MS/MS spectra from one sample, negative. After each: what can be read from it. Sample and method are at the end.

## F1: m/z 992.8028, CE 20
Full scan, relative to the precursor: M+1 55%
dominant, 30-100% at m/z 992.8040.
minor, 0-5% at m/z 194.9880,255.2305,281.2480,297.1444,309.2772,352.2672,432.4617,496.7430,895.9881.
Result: Ion formula probably C59H111NO8P-. RT 12.7 min.

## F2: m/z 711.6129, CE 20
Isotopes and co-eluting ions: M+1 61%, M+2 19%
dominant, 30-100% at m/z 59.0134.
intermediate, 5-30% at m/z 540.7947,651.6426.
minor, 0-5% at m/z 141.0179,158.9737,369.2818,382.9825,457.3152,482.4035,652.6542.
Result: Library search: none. Formula candidates: C43H83O7- 0.21. Fragments with one fitting formula: 59.0134 C2H3O2-. RT 12.8 min.

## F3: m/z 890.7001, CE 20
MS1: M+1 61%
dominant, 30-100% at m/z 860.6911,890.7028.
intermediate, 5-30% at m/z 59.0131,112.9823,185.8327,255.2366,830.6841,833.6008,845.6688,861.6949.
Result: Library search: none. No confident formula. Precursor loses CH2O to 860.6911. Fragments with one fitting formula: 59.0131 C2H3O2-. RT 12.8 min.

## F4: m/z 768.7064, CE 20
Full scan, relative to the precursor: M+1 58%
dominant, 30-100% at m/z 708.6848 [C45H90NO4-].
intermediate, 5-30% at m/z 223.0176,352.2798,519.4064,520.1920,588.8740,605.0032,653.5861,681.0289,709.6870.
Result: Probably Cer 45:0;O3, C45H91NO4, as [M+CH3COO]-. RT 12.8 min.

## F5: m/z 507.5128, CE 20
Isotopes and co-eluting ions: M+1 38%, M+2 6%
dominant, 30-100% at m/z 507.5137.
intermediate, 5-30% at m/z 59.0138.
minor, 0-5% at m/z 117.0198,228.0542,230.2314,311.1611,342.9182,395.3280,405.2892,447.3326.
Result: Ion formula probably C34H67O2-. RT 12.9 min.

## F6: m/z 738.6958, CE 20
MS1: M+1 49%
dominant, 30-100% at m/z 678.6768 [C44H88NO3-].
intermediate, 5-30% at m/z 59.0131 [C2H3O2-],531.1005,679.6808,738.6974 [precursor].
minor, 0-5% at m/z 61.9891,142.0183,311.2957,421.9547,575.2095.
Result: Probably Cer 44:0;O2, C44H89NO3, as [M+CH3COO]-. RT 12.9 min.

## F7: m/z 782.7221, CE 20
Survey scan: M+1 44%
dominant, 30-100% at m/z 722.7006 [C46H92NO4-].
intermediate, 5-30% at m/z 723.7066.
minor, 0-5% at m/z 59.0132 [C2H3O2-],61.9888,151.8794,450.4299,542.8733,631.3731,690.6730,722.6511.
Result: Probably Cer 46:0;O3, C46H93NO4, as [M+CH3COO]-. RT 13.0 min.

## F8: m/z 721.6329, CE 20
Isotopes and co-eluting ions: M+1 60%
dominant, 30-100% at m/z 59.0135 [C2H3O2-].
intermediate, 5-30% at m/z 60.0157,134.0376 [C8H6O2-•],140.9849,193.7699,265.2022 [C13H29O5-],281.7871,353.2202,444.7985,678.4375.
Result: Ion formula probably C45H85O6-. RT 13.1 min.

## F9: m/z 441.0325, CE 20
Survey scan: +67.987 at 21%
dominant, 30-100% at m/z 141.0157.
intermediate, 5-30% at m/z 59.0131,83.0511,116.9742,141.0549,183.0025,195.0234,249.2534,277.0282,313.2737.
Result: Likely magnesium adduct ion: MgC16H16NO10Cl-. RT 13.1 min.

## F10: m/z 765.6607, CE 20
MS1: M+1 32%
dominant, 30-100% at m/z 59.0138 [C2H3O2-].
intermediate, 5-30% at m/z 61.9871,68.8933,255.2302,474.5211,518.9745,705.6970.
minor, 0-5% at m/z 331.0349,359.1881,412.7664.
Result: Ion formula probably C47H89O7-. RT 13.1 min.

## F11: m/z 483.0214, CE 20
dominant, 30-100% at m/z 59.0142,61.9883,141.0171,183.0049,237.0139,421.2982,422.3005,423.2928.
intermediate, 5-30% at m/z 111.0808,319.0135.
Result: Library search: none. No confident formula. Fragments with one fitting formula: 59.0142 C2H3O2-. RT 13.1 min.

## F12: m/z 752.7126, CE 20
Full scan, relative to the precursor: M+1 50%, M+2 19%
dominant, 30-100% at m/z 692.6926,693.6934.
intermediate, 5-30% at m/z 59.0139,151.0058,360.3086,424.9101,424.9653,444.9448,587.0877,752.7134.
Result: Probably Cer 45:0;O2, C45H91NO3, as [M+CH3COO]-. RT 13.1 min.

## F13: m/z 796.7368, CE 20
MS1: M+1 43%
dominant, 30-100% at m/z 736.7197 [C47H94NO4-].
intermediate, 5-30% at m/z 59.0131 [C2H3O2-],241.0002,409.4011,518.0882,581.3932,628.7740,654.9435,736.7650,737.7169.
Result: Probably Cer 47:0;O3, C47H95NO4, as [M+CH3COO]-. RT 13.2 min.

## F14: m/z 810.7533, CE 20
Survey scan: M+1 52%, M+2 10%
dominant, 30-100% at m/z 750.7324 [C48H96NO4-].
intermediate, 5-30% at m/z 545.7125,751.7311.
minor, 0-5% at m/z 318.0826,347.0125,450.4300,452.4456,564.9377,639.4933,718.7057.
Result: Probably Cer 48:0;O3, C48H97NO4, as [M+CH3COO]-. RT 13.3 min.

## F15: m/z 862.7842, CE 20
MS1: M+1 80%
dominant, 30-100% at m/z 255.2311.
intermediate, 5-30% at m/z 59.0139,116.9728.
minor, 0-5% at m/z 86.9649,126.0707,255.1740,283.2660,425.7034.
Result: Ion formula probably C54H104NO6-. RT 13.3 min.

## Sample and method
Source given for the study: Mesocricetus auratus
Instrument: Agilent 6545 QTOF
Sample: material: Brain; chromatography: Reversed phase; Agilent InfinityLab Poroshell 120 EC-C18 (100 x 3mm,2.7um)
Data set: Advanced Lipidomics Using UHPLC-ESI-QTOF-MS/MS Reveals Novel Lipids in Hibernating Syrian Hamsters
